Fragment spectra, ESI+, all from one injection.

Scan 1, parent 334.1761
strong (>30%): 70.065 [C4H8N+]
medium (5-30%): 86.096 [C5H12N+] 120.081 [C8H10N+] 141.102 [C7H13N2O+] 169.096 [C8H13N2O2+] 263.139 [C14H19N2O3+ (loss of C3H5NO)] 334.175 [C17H24N3O4+ (precursor)]
weak (<5%): 72.080 116.070 157.134 204.131 214.258 221.194 237.942 239.726 239.821 280.209
-> Likely Ala-Pro-Phe, CC(N)C(=O)N1CCCC1C(=O)NC(Cc1ccccc1)C(=O)O or a close isomer (C17H23N3O4, [M+H]+). Retention time: 3.8 min.
Structure candidates for C17H23N3O4 [M+H]+, most likely first: 0.74 Ala-Pro-Phe, CC(N)C(=O)N1CCCC1C(=O)NC(Cc1ccccc1)C(=O)O; 0.26 not listed

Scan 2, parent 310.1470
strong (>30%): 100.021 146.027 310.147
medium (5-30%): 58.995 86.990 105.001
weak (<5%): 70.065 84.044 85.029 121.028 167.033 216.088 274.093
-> Candidate ion formulas, none certain: C16H24NO3S+ (score 0.89, explains 85%). Top candidate: [M+H]+ of C16H23NO3S. If C16H24NO3S+: assigned ions: 146.027 C5H8NO2S+, 105.001 C3H5O2S+, 100.021 C4H6NS+, 86.990 C3H3OS+, 58.995 C2H3S+. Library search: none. Retention time: 3.6 min.

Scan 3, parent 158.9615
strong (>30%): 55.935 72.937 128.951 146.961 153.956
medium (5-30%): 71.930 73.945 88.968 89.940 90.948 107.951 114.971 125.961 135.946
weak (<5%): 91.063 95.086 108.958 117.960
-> Likely inorganic or metal-containing ion. Retention time: 3.5 min.

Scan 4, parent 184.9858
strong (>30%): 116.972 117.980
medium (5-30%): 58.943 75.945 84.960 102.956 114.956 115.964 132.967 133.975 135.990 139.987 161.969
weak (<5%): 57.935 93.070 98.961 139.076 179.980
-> Likely inorganic or metal-containing ion. Retention time: 3.5 min.

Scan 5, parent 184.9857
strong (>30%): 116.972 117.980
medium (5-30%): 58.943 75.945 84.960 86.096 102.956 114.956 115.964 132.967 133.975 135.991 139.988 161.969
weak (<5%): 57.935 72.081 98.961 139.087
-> Likely inorganic or metal-containing ion. Retention time: 3.7 min.

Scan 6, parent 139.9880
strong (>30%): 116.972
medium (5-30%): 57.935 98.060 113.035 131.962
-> Likely inorganic or metal-containing ion. This scan alone may not settle the call. Retention time: 3.6 min.

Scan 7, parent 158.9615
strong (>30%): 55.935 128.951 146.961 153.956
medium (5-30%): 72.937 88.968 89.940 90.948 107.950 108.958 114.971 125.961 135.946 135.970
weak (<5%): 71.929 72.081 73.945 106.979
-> Likely inorganic or metal-containing ion. Retention time: 3.7 min.

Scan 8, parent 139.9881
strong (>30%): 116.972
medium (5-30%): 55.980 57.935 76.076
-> Likely inorganic or metal-containing ion. Retention time: 3.8 min.

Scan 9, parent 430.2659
strong (>30%): 70.065 [C4H8N+] 86.096 [C5H12N+] 147.077 [C5H11N2O3+] 155.081 [C7H11N2O2+]
medium (5-30%): 72.081 [C4H10N+] 84.044 [C4H6NO+] 84.081 [C5H10N+] 127.086 [C6H11N2O+] 129.102 [C6H13N2O+] 130.050 [C5H8NO3+] 146.060 [C9H8NO+] 171.113 [C8H15N2O2+] 188.071 [C11H10NO2+] 205.097 [C11H13N2O2+] 226.118 [C10H16N3O3+] 260.160 [C11H22N3O4+] 276.134 430.261 [C19H36N5O6+ (precursor)]
-> Likely formula C19H35N5O6 ([M+H]+, ion C19H36N5O6+). This scan alone may not settle the call. Retention time: 3.7 min.

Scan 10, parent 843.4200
strong (>30%): 70.065 [C4H8N+] 102.055 [C4H8NO2+] 141.102 [C7H13N2O+] 169.097 [C8H13N2O2+] 240.134 [C11H18N3O3+] 241.082 [C10H13N2O5+] 259.092 [C10H15N2O6+] 330.128 401.166
medium (5-30%): 84.044 [C4H6NO+] 84.081 [C5H10N+] 112.039 [C5H6NO2+] 129.102 [C6H13N2O+] 130.050 [C5H8NO3+] 187.107 [C8H15N2O3+] 199.071 [C8H11N2O4+] 426.233 640.295
-> Ion formula probably C35H59N10O14+. This ion alone may not settle the call. Retention time: 3.6 min.

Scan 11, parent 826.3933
strong (>30%): 70.065 [C4H8N+] 102.055 [C4H8NO2+] 169.097 [C8H13N2O2+] 241.082 401.166
medium (5-30%): 84.044 [C4H6NO+] 112.039 [C5H6NO2+] 129.102 [C6H13N2O+] 130.050 [C5H8NO3+] 141.102 [C7H13N2O+] 187.108 [C8H15N2O3+] 199.071 [C8H11N2O4+] 240.133 [C9H16N6O2+•] 259.093 330.128 426.237 [C20H28N9O2+] 569.259 640.288
-> Likely formula C35H55N9O14 ([M+H]+, ion C35H56N9O14+). Retention time: 3.6 min.
Structure candidates for C35H55N9O14 [M+H]+, most likely first: 0.21 CC(=O)NC(CO)C(=O)NC(CCC(=O)O)C(=O)NC(C)C(=O)NC(C)C(=O)N1CCCC1C(=O)NC(C)C(=O)NC(C)C(=O)N1CCCC1C(=O)NC(C)C(=O)O (in silico); 0.79 not listed

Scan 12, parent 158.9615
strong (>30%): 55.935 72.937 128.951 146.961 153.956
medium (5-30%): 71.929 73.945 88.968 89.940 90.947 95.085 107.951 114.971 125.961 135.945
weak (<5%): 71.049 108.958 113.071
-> Likely inorganic or metal-containing ion. Retention time: 3.6 min.

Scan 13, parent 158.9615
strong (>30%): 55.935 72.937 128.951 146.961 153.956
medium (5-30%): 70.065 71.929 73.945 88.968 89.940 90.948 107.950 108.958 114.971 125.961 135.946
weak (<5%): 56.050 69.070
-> Likely inorganic or metal-containing ion. Retention time: 3.8 min.

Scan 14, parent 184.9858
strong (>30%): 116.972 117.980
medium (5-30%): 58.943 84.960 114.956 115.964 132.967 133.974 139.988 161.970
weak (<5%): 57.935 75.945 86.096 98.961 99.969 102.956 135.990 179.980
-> Likely inorganic or metal-containing ion. Retention time: 3.8 min.

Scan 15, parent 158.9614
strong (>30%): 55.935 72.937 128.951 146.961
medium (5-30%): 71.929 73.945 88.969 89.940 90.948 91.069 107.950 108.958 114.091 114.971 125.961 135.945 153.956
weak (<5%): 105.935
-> Likely inorganic or metal-containing ion. Retention time: 3.6 min.

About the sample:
Organism or sample type: Mus musculus
Instrument: Q Exactive
Preparation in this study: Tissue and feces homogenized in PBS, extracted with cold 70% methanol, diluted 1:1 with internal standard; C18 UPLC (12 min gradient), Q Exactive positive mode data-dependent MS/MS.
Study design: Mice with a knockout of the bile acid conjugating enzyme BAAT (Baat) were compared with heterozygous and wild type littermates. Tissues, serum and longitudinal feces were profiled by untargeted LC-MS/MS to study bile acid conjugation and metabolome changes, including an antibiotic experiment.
Genotype: Baat knockout
Material: cecum
Extract: 70% methanol
Data set: BAAT knockout mouse metabolome
Keywords: Mouse, bile acid, BAAT
